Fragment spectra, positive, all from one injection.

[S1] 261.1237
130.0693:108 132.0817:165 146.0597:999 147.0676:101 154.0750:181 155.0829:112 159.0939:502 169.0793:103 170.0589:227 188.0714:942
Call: Tentatively 3-(1H-indol-3-yl)-2-(propanoylamino)propanoic acid, CCC(=O)NC(Cc1c[nH]c2ccccc12)C(=O)O or a related isomer (C14H16N2O3, [M+H]+). The candidate was generated in silico. Class: Carboxylic acids and derivatives. (p = 0.77). Retention 95 s.
Candidates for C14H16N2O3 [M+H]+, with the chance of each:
77% 3-(1H-indol-3-yl)-2-(propanoylamino)propanoic acid, CCC(=O)NC(Cc1c[nH]c2ccccc12)C(=O)O (in silico)
23% none of these
Peak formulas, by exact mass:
m/z 132.0817 C9H10N+
m/z 146.0597 C9H8NO+
m/z 155.0829 C7H11N2O2+
m/z 188.0714 C11H10NO2+ (loss of C3H7NO)

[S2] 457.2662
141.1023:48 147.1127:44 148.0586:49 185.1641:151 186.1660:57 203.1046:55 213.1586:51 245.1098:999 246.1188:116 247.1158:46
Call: Ion C21H37N4O7+, likely [M+H]+ of C21H36N4O7; structure open. This scan alone may not settle the call. (p = 0.81). Retention 134 s.
Peak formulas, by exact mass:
m/z 141.1023 C7H13N2O+
m/z 147.1127 C6H15N2O2+
m/z 185.1641 C10H21N2O+
m/z 203.1046 C8H15N2O4+
m/z 213.1586 C11H21N2O2+

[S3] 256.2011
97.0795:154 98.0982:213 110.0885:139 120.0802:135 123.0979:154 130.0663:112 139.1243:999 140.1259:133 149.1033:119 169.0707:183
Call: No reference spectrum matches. Ranked ion formulas (unconfirmed): C13H26N3O2+ 0.40. Low-mass fragments fit 139.1243 C8H15N2+. Retention 139 s.

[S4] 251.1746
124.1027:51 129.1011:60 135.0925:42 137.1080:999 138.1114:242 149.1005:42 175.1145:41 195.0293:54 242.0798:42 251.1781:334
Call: Ion formula probably C14H23N2O2+. (p = 0.76). Retention 154 s.
Peak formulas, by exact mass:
m/z 129.1011 C6H13N2O+
m/z 135.0925 C8H11N2+
m/z 137.1080 C8H13N2+
m/z 251.1781 C14H23N2O2+ precursor

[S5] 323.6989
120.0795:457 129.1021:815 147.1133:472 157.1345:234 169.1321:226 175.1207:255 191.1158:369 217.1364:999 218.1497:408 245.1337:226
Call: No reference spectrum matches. No formula scored well. Retention 163 s.

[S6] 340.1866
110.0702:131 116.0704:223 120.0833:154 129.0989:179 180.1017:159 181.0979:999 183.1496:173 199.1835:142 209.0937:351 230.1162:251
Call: Ion formula probably C16H26N3O5+. This scan alone may not settle the call. (p = 0.81). Retention 164 s.
Peak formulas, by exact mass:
m/z 110.0702 C5H8N3+
m/z 116.0704 C5H10NO2+
m/z 180.1017 C10H14NO2+
m/z 181.0979 C9H13N2O2+
m/z 183.1496 C10H19N2O+
m/z 209.0937 C10H13N2O3+

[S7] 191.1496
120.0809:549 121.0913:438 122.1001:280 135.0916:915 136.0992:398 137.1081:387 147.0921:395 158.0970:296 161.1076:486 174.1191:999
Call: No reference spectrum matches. No formula scored well. Retention 167 s.

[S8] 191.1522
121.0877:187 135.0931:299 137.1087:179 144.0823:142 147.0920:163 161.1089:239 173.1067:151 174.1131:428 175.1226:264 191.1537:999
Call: Ion formula probably C12H19N2+. This scan alone may not settle the call. (p = 0.82). Retention 168 s.
Peak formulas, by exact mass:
m/z 135.0931 C8H11N2+ (loss of C4H8)
m/z 137.1087 C8H13N2+ (loss of C4H6)
m/z 147.0920 C9H11N2+ (loss of C3H8)
m/z 161.1089 C10H13N2+ (loss of C2H6)
m/z 175.1226 C11H15N2+ (loss of CH4)
m/z 191.1537 C12H19N2+ precursor

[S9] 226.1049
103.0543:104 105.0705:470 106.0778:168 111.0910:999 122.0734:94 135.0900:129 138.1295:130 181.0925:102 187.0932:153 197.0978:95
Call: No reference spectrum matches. No formula scored well. Retention 170 s.

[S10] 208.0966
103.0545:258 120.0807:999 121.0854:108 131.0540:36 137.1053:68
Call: Likely N-acetylphenylalanine, CC(=O)NC(Cc1ccccc1)C(=O)O (C11H13NO3, [M+H]+). Class: Carboxylic acids and derivatives. (p = 0.86). Retention 171 s.
Candidates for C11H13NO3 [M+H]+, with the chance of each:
86% N-acetylphenylalanine, CC(=O)NC(Cc1ccccc1)C(=O)O
14% none of these
Peak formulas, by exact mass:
m/z 103.0545 C8H7+
m/z 120.0807 C8H10N+ phenylalanine immonium

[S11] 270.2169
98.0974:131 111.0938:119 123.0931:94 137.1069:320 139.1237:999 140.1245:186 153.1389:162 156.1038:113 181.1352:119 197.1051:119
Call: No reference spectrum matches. Ranked ion formulas (unconfirmed): C14H28N3O2+ 0.21. Low-mass fragments fit 153.1389 C9H17N2+, 139.1237 C8H15N2+, 123.0931 C7H11N2+, 98.0974 C6H12N+. Retention 173 s.

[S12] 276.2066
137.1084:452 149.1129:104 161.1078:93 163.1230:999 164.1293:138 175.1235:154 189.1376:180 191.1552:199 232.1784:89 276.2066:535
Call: Ion formula probably C16H26N3O+. (p = 0.75). Retention 181 s.
Peak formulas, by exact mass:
m/z 137.1084 C8H13N2+
m/z 161.1078 C10H13N2+
m/z 163.1230 C10H15N2+
m/z 175.1235 C11H15N2+
m/z 189.1376 C12H17N2+ (loss of C4H9NO)
m/z 191.1552 C12H19N2+ (loss of C4H7NO)
m/z 276.2066 C16H26N3O+ precursor

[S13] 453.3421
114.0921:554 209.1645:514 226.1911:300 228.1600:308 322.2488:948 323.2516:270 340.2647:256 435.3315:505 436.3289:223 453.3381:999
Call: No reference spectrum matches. Ranked ion formulas (unconfirmed): C24H45N4O4+ 0.30. Neutral losses: H2O to 435.3315. Retention 184 s.

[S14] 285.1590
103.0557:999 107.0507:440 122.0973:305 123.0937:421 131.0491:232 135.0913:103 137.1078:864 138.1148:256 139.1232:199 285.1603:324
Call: Ion C17H21N2O2+, likely [M+H]+ of C17H20N2O2; structure open. (p = 0.89). Retention 186 s.
Peak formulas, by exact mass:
m/z 103.0557 C8H7+
m/z 107.0507 C7H7O+
m/z 122.0973 C8H12N+
m/z 131.0491 C9H7O+
m/z 135.0913 C8H11N2+
m/z 137.1078 C8H13N2+
m/z 139.1232 C8H15N2+
m/z 285.1603 C17H21N2O2+ precursor

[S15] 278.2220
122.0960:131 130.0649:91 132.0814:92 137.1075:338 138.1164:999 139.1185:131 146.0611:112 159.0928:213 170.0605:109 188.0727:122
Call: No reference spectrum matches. Ranked ion formulas (unconfirmed): C16H28N3O+ 0.24. Low-mass fragments fit 132.0814 C9H10N+. Retention 190 s.

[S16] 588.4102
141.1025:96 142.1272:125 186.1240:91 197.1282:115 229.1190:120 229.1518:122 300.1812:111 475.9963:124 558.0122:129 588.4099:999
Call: Ion C30H55N5NaO5+, likely [M+Na]+ of C30H55N5O5; structure open. Another ion of the same compound would help confirm this. (p = 0.77). Retention 199 s.
Peak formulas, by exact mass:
m/z 141.1025 C7H13N2O+
m/z 186.1240 C8H16N3O2+
m/z 229.1518 C9H22N2NaO3+
m/z 588.4099 C30H55N5NaO5+ precursor

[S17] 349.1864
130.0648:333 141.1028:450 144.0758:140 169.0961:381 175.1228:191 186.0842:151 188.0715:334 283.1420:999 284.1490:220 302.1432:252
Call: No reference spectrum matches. No formula scored well. Low-mass fragments fit 144.0758 C5H10N3O2+. Retention 208 s.

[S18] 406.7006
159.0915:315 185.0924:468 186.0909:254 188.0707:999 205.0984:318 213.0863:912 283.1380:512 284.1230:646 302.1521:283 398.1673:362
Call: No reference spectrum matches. No formula scored well. Retention 209 s.

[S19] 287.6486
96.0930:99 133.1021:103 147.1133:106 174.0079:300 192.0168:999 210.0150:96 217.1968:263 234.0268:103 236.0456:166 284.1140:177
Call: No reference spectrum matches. No formula scored well. Retention 267 s.

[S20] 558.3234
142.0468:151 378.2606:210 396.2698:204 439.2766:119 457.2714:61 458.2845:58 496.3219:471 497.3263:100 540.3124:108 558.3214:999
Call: Ion formula probably C26H49NNaO10+. Another ion of the same compound would help confirm this. (p = 0.88). Retention 267 s.
Peak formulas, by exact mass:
m/z 142.0468 C4H9NNaO3+
m/z 378.2606 C20H37NNaO4+
m/z 396.2698 C20H39NNaO5+
m/z 496.3219 C25H47NNaO7+ (loss of CH2O3)
m/z 540.3124 C26H47NNaO9+ (loss of H2O)
m/z 558.3214 C26H49NNaO10+ precursor

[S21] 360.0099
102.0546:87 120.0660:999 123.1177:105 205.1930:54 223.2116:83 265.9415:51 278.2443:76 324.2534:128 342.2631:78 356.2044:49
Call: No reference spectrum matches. No formula scored well. Low-mass fragments fit 123.1177 C9H15+, 120.0660 C4H10NO3+, 102.0546 C4H8NO2+. Retention 287 s.

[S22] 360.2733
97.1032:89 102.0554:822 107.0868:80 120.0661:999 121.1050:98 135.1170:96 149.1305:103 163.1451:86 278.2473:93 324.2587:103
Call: Ion C19H38NO5+, likely [M+H]+ of C19H37NO5; structure open. Class: Carboxylic acids and derivatives. (p = 0.84). Retention 288 s.
Peak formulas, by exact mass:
m/z 102.0554 C4H8NO2+
m/z 107.0868 C8H11+
m/z 120.0661 C4H10NO3+
m/z 135.1170 C10H15+
m/z 278.2473 C18H32NO+ (loss of CH6O4)

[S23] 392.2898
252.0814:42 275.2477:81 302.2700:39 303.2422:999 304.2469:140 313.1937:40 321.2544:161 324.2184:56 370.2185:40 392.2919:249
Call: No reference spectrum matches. Ranked ion formulas (unconfirmed): C22H38N3O3+ 0.57; C20H43NO4P+ 0.12. If right, neutral C22H37N3O3, [M+H]+. If C22H38N3O3+: peaks explained: 321.2544 C19H33N2O2+, 303.2422 C19H31N2O+, 275.2477 C18H31N2+. Retention 310 s.

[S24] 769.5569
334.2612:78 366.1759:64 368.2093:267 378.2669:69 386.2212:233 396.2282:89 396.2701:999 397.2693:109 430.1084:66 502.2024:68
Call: Ion C40H78N2NaO10+, likely [2M+Na]+ of C20H39NO5; structure open. Class: Carboxylic acids and derivatives. Another ion of the same compound would help confirm this. (p = 0.88). Retention 310 s.
Peak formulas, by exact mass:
m/z 334.2612 C17H36NO5+
m/z 368.2093 C19H30NO6+
m/z 378.2669 C22H36NO4+

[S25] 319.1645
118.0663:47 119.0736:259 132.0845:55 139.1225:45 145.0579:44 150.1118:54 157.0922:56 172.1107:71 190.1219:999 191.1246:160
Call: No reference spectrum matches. No formula scored well. Neutral losses: C5H7NO3 to 190.1219. Low-mass fragments fit 150.1118 C6H16NO3+. Retention 329 s.

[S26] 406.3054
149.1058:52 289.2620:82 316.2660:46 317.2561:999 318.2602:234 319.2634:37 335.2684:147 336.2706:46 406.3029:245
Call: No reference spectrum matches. Ranked ion formulas (unconfirmed): C21H45NO4P+ 0.11. Retention 330 s.

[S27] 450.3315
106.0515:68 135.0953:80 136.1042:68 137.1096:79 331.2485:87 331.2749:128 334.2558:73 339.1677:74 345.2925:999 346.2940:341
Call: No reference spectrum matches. Ranked ion formulas (unconfirmed): C25H44N3O4+ 0.17. Retention 337 s.

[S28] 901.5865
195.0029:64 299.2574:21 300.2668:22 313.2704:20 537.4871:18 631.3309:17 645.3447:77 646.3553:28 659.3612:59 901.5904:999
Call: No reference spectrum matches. No formula scored well. Retention 545 s.

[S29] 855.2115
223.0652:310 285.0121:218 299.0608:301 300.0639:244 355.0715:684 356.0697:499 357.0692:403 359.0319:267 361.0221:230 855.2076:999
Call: Reads as siloxane background ion. (p = 0.95). Retention 566 s.

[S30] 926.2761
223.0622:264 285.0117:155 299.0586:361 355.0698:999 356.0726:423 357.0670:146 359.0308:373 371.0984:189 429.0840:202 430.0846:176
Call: Reads as siloxane background ion. (p = 0.95). Retention 593 s.

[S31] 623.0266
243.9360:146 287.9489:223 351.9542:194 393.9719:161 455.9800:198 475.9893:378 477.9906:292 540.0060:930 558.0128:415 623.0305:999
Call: Reads as inorganic or metal-containing ion. This scan alone may not settle the call. (p = 0.78). Retention 622 s.

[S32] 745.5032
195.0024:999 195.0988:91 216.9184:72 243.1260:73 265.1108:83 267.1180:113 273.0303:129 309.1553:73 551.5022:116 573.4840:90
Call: Ion formula probably C40H74O10P+. Another ion of the same compound would help confirm this. Much of the strong signal is not assigned to this ion. Retention 724 s.

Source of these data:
Organism: Bacillus subtilis
MS platform: maXis
Strain: EA-CB0015
Genotype: morphotype S
Dataset: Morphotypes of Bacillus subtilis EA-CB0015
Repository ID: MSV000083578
